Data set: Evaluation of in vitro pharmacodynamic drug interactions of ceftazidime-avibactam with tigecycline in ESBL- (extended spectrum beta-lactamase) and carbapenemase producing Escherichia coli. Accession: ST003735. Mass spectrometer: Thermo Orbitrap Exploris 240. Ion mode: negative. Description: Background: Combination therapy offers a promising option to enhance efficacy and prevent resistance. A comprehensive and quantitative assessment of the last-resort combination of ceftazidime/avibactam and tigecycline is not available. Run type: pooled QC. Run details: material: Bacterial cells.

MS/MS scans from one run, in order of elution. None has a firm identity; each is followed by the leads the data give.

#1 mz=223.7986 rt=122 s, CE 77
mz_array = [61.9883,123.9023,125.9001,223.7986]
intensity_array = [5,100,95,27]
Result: Likely inorganic or metal-containing ion. Confidence 0.80.

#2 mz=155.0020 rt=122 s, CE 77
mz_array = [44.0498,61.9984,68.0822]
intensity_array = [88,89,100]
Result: Tentative composition C3H7O5S-. A better scan would help confirm this. Much of the strong signal is not assigned to this ion.

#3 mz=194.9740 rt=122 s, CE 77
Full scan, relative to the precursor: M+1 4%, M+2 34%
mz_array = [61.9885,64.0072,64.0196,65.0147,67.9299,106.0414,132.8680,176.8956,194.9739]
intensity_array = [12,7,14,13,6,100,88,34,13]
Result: Likely inorganic or metal-containing ion. A better scan would help confirm this. Confidence 0.78.

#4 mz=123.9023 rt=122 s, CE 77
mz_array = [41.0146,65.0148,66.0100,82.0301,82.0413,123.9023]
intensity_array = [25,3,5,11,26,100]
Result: No confident match or formula. The spectrum may be mixed.

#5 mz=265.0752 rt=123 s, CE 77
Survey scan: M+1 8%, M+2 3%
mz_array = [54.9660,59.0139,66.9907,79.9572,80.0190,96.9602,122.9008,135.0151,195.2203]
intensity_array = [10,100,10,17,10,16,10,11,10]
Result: Composition C10H17O6S-; not identified further. A better scan would help confirm this. Confidence 0.91.
Peak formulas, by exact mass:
- 96.9602 HO4S- (loss of C10H16O2)
- 59.0139 C2H3O2-

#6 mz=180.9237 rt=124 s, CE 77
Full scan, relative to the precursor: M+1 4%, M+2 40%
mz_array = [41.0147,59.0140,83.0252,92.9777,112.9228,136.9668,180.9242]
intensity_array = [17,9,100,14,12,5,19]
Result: Unassigned.

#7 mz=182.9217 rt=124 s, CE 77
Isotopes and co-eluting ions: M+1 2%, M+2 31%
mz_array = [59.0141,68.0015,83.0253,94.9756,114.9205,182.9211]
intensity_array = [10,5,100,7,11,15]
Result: No confident match or formula.

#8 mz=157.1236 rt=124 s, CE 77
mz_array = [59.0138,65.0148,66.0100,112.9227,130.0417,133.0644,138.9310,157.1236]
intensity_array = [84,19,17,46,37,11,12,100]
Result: C9H17O2-; most likely C9H18O2 as [M-H]-. No structure assigned. The spectrum may be mixed.

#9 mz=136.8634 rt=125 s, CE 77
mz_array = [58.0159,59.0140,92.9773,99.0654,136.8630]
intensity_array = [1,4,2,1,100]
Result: Likely inorganic or metal-containing ion. A better scan would help confirm this. Confidence 0.78.

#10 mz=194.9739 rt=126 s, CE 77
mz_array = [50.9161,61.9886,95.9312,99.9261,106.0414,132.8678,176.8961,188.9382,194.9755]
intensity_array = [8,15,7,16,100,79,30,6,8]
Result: Likely inorganic or metal-containing ion. A better scan would help confirm this. Confidence 0.78. The spectrum may be mixed.

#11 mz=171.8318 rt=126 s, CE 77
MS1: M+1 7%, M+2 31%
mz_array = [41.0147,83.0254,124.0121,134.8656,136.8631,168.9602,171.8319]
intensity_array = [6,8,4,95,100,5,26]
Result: Likely inorganic or metal-containing ion. A better scan would help confirm this. Confidence 0.78.

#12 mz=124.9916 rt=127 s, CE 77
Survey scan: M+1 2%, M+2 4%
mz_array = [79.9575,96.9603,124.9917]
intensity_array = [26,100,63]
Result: Likely Ethyl sulfate, CCOS(=O)(=O)O (C2H6O4S, [M-H]-). Likely class: Organic sulfuric acids and derivatives. Confidence 0.80.
Candidates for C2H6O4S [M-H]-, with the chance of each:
- Ethyl sulfate, CCOS(=O)(=O)O, p=0.80
- something else, p=0.20
Peak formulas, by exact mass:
- 124.9917 C2H5O4S- precursor
- 96.9603 HO4S- hydrogen sulfate

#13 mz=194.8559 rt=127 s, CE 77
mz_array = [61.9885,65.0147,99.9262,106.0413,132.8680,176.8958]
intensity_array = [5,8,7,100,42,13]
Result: Likely inorganic or metal-containing ion. A better scan would help confirm this. Confidence 0.78. The spectrum may be mixed.

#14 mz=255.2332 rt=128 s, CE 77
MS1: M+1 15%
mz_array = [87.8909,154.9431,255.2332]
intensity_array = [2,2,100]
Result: Composition C16H31O2-; not identified further. A better scan would help confirm this.

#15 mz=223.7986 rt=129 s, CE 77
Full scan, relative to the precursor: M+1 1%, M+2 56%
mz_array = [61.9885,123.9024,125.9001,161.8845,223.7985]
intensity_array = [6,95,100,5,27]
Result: Likely inorganic or metal-containing ion. Confidence 0.80.
